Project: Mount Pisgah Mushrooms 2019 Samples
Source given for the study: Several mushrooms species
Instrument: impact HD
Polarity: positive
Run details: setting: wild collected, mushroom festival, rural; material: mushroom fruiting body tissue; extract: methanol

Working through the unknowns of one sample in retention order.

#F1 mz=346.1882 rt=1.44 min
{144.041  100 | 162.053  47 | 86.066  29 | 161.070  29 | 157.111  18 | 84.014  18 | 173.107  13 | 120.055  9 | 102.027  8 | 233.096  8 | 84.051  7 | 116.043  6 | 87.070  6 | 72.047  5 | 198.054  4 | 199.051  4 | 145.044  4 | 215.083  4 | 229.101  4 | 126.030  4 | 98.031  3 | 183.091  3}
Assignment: Candidate ion formulas, none certain: C17H24N5O3+ (score 0.13, explains 54%). By mass alone: 173.107 C11H13N2+.

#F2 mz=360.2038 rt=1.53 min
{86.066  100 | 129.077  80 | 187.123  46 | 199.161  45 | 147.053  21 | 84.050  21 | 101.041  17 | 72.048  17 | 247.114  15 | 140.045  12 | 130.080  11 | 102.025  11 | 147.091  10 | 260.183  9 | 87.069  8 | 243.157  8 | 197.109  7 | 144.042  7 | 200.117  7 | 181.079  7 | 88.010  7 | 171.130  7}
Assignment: By mass alone: 140.045 C5H6N3O2+.

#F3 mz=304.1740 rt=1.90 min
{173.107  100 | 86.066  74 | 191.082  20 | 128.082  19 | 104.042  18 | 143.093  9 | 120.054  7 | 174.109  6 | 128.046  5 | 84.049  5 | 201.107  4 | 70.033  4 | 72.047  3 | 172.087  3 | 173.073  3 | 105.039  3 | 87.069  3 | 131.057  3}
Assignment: By mass alone: 128.082 C5H10N3O+.

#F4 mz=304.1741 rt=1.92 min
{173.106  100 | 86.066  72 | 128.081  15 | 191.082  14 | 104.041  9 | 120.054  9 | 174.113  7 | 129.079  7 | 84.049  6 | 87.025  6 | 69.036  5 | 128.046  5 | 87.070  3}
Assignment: By mass alone: 173.106 C11H13N2+.

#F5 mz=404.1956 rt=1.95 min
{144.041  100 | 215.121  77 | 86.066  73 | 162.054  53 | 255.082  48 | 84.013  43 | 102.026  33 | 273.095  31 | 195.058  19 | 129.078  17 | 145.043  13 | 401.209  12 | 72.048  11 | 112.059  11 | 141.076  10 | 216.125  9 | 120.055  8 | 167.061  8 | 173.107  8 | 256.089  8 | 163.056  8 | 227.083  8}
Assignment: By mass alone: 173.107 C11H13N2+, 141.076 C5H9N4O+.

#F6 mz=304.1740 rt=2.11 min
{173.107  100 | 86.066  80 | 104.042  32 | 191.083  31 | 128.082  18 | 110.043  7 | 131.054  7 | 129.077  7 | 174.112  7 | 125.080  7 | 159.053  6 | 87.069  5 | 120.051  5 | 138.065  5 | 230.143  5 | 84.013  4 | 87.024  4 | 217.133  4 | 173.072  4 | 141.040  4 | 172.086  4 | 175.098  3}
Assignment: By mass alone: 128.082 C5H10N3O+.

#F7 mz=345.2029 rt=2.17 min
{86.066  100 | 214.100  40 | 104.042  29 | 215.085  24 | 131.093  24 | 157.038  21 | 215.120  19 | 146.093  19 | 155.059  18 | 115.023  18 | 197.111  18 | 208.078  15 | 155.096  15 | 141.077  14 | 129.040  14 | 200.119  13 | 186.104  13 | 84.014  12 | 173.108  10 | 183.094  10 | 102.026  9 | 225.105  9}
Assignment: By mass alone: 141.077 C5H9N4O+.

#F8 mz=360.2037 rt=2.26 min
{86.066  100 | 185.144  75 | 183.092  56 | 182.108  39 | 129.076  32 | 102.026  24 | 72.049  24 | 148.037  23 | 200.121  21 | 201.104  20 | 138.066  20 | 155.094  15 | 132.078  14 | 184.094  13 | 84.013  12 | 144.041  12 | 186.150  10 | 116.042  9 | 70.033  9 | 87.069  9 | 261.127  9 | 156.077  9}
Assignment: By mass alone: 138.066 C6H8N3O+.

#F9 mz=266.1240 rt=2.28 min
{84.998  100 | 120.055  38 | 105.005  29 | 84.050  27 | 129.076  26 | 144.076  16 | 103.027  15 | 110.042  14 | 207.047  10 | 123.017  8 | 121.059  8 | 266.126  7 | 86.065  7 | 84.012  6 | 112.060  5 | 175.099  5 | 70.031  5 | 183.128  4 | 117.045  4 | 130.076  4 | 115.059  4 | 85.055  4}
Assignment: By mass alone: 144.076 C5H10N3O2+.

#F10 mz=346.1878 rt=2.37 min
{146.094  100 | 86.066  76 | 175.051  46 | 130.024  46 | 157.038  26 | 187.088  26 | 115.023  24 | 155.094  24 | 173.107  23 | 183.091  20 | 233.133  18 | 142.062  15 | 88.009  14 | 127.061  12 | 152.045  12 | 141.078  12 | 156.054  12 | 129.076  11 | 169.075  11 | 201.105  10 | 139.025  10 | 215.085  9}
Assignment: By mass alone: 173.107 C11H13N2+, 152.045 C6H6N3O2+.

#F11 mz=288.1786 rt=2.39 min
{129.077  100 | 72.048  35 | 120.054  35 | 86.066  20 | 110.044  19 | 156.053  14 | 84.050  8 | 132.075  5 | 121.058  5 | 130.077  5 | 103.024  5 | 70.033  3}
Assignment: Reads as magnesium adduct ion (MgC13H28O5+). (p = 0.64)

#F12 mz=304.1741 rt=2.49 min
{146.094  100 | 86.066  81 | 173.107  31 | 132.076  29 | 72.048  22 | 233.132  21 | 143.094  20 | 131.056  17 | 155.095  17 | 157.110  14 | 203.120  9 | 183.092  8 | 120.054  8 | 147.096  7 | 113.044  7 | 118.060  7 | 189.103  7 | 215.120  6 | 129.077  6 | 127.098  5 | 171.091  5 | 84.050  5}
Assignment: By mass alone: 173.107 C11H13N2+, 127.098 C5H11N4+.

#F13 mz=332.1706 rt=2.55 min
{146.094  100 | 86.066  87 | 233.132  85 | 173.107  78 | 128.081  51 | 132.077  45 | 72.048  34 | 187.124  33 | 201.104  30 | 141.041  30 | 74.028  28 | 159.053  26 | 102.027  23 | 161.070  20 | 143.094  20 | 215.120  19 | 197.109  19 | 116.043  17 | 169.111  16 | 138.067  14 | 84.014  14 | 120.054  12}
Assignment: By mass alone: 173.107 C11H13N2+, 128.081 C5H10N3O+.

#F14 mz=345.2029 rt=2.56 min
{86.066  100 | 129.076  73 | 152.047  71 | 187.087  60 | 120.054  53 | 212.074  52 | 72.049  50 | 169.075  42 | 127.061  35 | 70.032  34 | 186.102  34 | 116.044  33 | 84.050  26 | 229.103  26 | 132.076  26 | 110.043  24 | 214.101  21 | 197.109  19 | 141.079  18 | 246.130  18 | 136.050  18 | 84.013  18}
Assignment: Unassigned.

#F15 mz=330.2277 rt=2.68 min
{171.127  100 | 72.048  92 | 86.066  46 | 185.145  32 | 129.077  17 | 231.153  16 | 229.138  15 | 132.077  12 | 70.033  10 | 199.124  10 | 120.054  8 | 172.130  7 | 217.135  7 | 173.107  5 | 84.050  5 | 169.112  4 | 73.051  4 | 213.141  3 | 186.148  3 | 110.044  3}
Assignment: Best ion formula, uncertain: C17H32NO5+. A better scan would help confirm this. Much of the strong signal is not assigned to this ion.

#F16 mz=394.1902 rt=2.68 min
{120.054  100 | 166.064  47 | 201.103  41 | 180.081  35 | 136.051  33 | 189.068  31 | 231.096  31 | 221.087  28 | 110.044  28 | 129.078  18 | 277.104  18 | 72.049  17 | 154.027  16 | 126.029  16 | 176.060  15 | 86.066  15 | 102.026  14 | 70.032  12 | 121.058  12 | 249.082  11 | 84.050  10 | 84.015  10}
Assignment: No confident match or formula.

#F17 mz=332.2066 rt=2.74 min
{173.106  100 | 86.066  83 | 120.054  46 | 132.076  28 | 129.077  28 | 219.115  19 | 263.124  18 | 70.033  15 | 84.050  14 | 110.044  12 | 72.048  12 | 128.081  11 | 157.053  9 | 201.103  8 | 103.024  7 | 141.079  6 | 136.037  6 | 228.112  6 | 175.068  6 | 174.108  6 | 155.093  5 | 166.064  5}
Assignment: By mass alone: 173.106 C11H13N2+, 128.081 C5H10N3O+.

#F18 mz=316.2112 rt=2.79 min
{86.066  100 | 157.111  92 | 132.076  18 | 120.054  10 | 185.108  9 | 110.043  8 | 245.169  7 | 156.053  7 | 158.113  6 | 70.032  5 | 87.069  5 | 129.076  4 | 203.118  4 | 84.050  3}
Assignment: Best ion formula, uncertain: C16H30NO5+. A better scan would help confirm this. Much of the strong signal is not assigned to this ion.

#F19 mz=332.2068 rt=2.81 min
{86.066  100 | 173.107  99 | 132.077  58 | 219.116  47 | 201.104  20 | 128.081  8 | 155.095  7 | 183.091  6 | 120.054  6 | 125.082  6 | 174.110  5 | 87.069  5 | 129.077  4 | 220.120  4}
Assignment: By mass alone: 173.107 C11H13N2+, 128.081 C5H10N3O+, 125.082 C5H9N4+.

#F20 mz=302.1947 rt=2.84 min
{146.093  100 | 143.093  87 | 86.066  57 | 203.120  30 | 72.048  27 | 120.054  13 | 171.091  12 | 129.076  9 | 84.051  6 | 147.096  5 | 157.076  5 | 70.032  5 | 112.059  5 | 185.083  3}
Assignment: Not annotated.

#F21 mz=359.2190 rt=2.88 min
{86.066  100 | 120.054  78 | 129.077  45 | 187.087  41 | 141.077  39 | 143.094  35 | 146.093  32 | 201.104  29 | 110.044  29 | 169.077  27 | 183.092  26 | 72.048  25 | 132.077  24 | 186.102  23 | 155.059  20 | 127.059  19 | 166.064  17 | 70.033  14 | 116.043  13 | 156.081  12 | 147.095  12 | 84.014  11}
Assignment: By mass alone: 156.081 C11H10N+.

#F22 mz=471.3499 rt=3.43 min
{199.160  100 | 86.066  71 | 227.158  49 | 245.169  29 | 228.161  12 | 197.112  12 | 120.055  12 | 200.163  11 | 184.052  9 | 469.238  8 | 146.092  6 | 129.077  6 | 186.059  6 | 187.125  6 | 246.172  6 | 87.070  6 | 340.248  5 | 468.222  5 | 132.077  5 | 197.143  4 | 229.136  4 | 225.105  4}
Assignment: By mass alone: 146.092 C5H12N3O2+.
